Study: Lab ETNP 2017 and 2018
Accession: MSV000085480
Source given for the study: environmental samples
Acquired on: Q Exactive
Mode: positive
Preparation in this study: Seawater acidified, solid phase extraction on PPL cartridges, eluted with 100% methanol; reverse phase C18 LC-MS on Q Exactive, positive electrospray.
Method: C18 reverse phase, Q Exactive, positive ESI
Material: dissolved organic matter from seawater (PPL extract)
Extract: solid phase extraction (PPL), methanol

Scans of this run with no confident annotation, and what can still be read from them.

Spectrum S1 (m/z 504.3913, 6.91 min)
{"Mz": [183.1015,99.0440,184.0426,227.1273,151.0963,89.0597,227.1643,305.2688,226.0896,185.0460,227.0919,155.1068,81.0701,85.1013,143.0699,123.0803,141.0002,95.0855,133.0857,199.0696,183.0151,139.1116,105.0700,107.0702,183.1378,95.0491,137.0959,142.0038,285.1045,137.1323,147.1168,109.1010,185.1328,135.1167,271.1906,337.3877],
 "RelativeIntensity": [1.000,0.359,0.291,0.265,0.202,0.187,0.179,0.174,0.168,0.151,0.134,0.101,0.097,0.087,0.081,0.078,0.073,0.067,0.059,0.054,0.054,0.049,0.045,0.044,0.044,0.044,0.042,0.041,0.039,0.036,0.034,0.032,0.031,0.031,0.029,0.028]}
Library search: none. Formula candidates: C27H54NO7+ 0.09. Low-mass fragments fit 155.1068 C9H15O2+, 133.0857 C6H13O3+, 123.0803 C8H11O+, 99.0440 C5H7O2+, 95.0855 C7H11+, 89.0597 C4H9O2+, 85.1013 C6H13+, 81.0701 C6H9+.

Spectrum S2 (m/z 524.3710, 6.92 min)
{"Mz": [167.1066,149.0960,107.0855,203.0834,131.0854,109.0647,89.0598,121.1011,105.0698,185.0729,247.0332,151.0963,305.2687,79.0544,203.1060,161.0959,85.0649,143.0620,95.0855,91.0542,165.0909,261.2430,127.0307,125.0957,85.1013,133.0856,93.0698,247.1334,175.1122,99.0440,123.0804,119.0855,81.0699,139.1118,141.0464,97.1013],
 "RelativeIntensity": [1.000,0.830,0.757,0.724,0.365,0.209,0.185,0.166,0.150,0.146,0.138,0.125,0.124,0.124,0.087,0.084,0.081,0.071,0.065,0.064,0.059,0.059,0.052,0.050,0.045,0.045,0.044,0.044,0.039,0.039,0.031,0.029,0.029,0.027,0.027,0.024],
 "label": ["C10H15O2+","C10H13O+","C8H11+","","C10H11+","C7H9O+","","C9H13+","C8H9+","","","C6H15O4+","C17H37O4+","C6H7+","C13H15O2+","C11H13O+","C5H9O+","","C7H11+","C7H7+","C10H13O2+","C15H33O3+","","C8H13O+","C6H13+","","C7H9+","C15H19O3+","","","","","","","",""]}
Best ion formula, uncertain: C33H50NO4+. Confidence 0.56.

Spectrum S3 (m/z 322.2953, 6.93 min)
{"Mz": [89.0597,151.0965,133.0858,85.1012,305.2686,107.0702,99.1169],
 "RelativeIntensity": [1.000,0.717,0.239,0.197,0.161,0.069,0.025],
 "label": ["","C6H15O4+","","C6H13+","C17H37O4+","C4H11O3+",""]}
Tentatively 2-[2-(2-undecoxyethoxy)ethoxy]ethanol, CCCCCCCCCCCOCCOCCOCCO or a related isomer (C17H36O4, [M+NH4]+). Likely class: Organooxygen compounds. Confidence 0.69.
Ranked candidates for C17H36O4 [M+NH4]+: 2-[2-(2-undecoxyethoxy)ethoxy]ethanol, CCCCCCCCCCCOCCOCCOCCO 69%; 2-[2-[2-(9-methyldecoxy)ethoxy]ethoxy]ethanol, CC(C)CCCCCCCCOCCOCCOCCO 7%; not listed 24%

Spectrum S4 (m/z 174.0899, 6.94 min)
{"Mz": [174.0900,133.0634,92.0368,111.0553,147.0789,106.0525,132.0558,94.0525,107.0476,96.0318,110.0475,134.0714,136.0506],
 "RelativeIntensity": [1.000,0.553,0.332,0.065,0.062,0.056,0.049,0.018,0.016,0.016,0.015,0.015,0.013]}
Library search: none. No formula scored well. Precursor loses HCN to 147.0789. Low-mass fragments fit 132.0558 C7H6N3+.

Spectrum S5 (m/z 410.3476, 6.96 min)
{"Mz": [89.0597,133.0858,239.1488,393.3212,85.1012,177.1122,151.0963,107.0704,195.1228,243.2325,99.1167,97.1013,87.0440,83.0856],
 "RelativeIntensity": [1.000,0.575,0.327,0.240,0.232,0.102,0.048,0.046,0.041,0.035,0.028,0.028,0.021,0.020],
 "label": ["","","C10H23O6+","C21H45O6+","C6H13+","","C6H15O4+","C4H11O3+","C8H19O5+","","","","",""]}
Tentatively 2-[2-[2-[2-(2-undecoxyethoxy)ethoxy]ethoxy]ethoxy]ethanol, CCCCCCCCCCCOCCOCCOCCOCCOCCO or a related isomer (C21H44O6, [M+NH4]+). Confidence 0.66.
Ranked candidates for C21H44O6 [M+NH4]+: 2-[2-[2-[2-(2-undecoxyethoxy)ethoxy]ethoxy]ethoxy]ethanol, CCCCCCCCCCCOCCOCCOCCOCCOCCO 66%; CC(C)CCCCCCCCOCCOCCOCCOCCOCCO 5%; not listed 29%

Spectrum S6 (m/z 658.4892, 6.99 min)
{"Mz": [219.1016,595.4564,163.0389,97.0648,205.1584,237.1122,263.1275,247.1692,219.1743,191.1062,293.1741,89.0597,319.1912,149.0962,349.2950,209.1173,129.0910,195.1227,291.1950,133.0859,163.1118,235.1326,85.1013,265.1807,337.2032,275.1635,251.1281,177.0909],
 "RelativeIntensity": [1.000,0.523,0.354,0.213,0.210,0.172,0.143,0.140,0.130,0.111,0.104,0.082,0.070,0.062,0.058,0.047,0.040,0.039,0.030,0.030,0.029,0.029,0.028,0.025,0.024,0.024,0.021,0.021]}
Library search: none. No formula scored well. Low-mass fragments fit 149.0962 C10H13O+, 97.0648 C6H9O+, 89.0597 C4H9O2+.

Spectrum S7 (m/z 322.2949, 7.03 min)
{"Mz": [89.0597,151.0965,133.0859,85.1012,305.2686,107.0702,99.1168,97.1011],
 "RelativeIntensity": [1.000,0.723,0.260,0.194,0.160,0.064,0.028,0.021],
 "label": ["","C6H15O4+","","C6H13+","C17H37O4+","C4H11O3+","",""]}
Tentatively 2-[2-(2-undecoxyethoxy)ethoxy]ethanol, CCCCCCCCCCCOCCOCCOCCO or a related isomer (C17H36O4, [M+NH4]+). Likely class: Organooxygen compounds. Confidence 0.69.
Ranked candidates for C17H36O4 [M+NH4]+: 2-[2-(2-undecoxyethoxy)ethoxy]ethanol, CCCCCCCCCCCOCCOCCOCCO 69%; 2-[2-[2-(9-methyldecoxy)ethoxy]ethoxy]ethanol, CC(C)CCCCCCCCOCCOCCOCCO 7%; not listed 24%

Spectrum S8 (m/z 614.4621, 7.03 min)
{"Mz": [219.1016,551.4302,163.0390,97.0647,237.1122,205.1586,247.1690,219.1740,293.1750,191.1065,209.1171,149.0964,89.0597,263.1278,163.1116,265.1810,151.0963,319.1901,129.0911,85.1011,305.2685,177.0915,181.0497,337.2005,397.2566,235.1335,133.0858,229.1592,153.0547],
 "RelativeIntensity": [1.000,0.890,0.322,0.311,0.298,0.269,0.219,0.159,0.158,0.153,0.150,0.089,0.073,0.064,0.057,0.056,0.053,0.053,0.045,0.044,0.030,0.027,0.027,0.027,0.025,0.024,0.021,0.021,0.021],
 "label": ["C13H15O3+","C33H59O6+","C9H7O3+","C6H9O+","C13H17O4+","C14H21O+","C16H23O2+","C15H23O+","C17H25O4+","C12H15O2+","C12H17O3+","C10H13O+","","C15H19O4+","C11H15O+","C16H25O3+","C6H15O4+","C19H27O4+","C7H13O2+","C6H13+","","","","","","","","",""]}
Likely formula C34H60O8 ([M+NH4]+, ion C34H64NO8+). Confidence 0.82.

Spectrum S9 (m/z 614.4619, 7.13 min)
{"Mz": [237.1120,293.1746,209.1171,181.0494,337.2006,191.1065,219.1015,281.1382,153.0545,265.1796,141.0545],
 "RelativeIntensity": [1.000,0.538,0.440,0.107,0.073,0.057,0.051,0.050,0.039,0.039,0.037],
 "label": ["C13H17O4+","C17H25O4+","C12H17O3+","C9H9O4+","C19H29O5+","C12H15O2+","C13H15O3+","C15H21O5+","","",""]}
Likely formula C34H60O8 ([M+NH4]+, ion C34H64NO8+). Confidence 0.77.

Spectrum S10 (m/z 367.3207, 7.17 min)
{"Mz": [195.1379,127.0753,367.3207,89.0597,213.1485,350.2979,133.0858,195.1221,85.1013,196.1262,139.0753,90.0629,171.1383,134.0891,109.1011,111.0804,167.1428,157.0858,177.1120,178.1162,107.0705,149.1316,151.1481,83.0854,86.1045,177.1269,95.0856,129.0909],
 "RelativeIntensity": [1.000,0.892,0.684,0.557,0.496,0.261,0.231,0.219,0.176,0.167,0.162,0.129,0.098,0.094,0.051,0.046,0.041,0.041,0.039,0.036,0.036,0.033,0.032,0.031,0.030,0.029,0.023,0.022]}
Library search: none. No formula scored well. Low-mass fragments fit 171.1383 C10H19O2+, 133.0858 C6H13O3+, 127.0753 C7H11O2+, 109.1011 C8H13+, 89.0597 C4H9O2+, 85.1013 C6H13+.

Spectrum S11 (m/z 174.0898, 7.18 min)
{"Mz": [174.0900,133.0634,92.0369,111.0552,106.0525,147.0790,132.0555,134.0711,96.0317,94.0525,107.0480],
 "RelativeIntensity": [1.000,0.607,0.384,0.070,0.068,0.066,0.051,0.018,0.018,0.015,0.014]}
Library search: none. No formula scored well. Precursor loses HCN to 147.0790. Low-mass fragments fit 132.0555 C7H6N3+.

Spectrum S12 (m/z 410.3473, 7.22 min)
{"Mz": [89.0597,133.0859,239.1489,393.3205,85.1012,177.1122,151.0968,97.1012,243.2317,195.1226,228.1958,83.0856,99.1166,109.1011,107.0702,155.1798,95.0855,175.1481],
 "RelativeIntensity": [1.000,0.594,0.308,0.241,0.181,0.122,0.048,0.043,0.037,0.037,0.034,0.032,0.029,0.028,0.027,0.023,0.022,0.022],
 "label": ["","","C10H23O6+","C21H45O6+","C6H13+","","C6H15O4+","C7H13+","","","","","","","","","",""]}
Tentatively 2-[2-[2-[2-(2-undecoxyethoxy)ethoxy]ethoxy]ethoxy]ethanol, CCCCCCCCCCCOCCOCCOCCOCCOCCO or a related isomer (C21H44O6, [M+NH4]+). Confidence 0.66.
Ranked candidates for C21H44O6 [M+NH4]+: 2-[2-[2-[2-(2-undecoxyethoxy)ethoxy]ethoxy]ethoxy]ethanol, CCCCCCCCCCCOCCOCCOCCOCCOCCO 66%; CC(C)CCCCCCCCOCCOCCOCCOCCOCCO 5%; not listed 29%

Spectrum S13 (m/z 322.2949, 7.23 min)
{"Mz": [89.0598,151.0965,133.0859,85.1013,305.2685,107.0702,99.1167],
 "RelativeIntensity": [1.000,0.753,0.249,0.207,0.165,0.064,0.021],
 "label": ["","C6H15O4+","","C6H13+","C17H37O4+","C4H11O3+",""]}
Tentatively 2-[2-(2-undecoxyethoxy)ethoxy]ethanol, CCCCCCCCCCCOCCOCCOCCO or a related isomer (C17H36O4, [M+NH4]+). Likely class: Organooxygen compounds. Confidence 0.69.
Ranked candidates for C17H36O4 [M+NH4]+: 2-[2-(2-undecoxyethoxy)ethoxy]ethanol, CCCCCCCCCCCOCCOCCOCCO 69%; 2-[2-[2-(9-methyldecoxy)ethoxy]ethoxy]ethanol, CC(C)CCCCCCCCOCCOCCOCCO 7%; not listed 24%

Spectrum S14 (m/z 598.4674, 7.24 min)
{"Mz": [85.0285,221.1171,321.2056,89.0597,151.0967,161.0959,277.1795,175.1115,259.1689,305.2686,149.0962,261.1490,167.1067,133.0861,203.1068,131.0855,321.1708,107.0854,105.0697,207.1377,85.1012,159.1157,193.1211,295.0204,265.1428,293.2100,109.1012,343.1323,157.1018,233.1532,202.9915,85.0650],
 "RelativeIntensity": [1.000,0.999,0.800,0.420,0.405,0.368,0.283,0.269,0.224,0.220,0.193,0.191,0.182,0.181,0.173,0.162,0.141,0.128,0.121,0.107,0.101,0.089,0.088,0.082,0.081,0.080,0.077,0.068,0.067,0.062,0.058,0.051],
 "label": ["C4H5O2+","C13H17O3+","C19H29O4+","","C6H15O4+","C11H13O+","C17H25O3+","C12H15O+","C17H23O2+","C17H37O4+","C10H13O+","C16H21O3+","C10H15O2+","","C13H15O2+","C10H11+","C18H25O5+","C8H11+","C8H9+","C13H19O2+","C6H13+","","","","C15H21O4+","C18H29O3+","C8H13+","","C12H13+","C15H21O2+","","C5H9O+"]}
Likely formula C34H60O7 ([M+NH4]+, ion C34H64NO7+). Confidence 0.72.

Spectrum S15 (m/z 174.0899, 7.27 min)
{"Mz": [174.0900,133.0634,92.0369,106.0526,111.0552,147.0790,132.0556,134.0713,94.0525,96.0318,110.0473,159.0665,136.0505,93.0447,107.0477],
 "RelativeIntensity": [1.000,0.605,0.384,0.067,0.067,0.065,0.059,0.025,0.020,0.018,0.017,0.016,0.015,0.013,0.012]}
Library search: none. No formula scored well. Precursor loses HCN to 147.0790. Low-mass fragments fit 132.0556 C7H6N3+.

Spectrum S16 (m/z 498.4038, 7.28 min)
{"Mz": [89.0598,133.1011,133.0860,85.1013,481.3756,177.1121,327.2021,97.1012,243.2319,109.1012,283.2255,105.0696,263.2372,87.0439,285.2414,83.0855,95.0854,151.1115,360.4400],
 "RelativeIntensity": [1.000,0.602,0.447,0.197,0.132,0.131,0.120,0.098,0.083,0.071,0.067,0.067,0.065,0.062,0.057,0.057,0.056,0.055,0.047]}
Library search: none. No formula scored well. Low-mass fragments fit 133.1011 C10H13+, 133.0860 C6H13O3+, 109.1012 C8H13+, 105.0696 C8H9+, 97.1012 C7H13+, 95.0854 C7H11+, 89.0598 C4H9O2+, 87.0439 C4H7O2+, 85.1013 C6H13+, 83.0855 C6H11+.
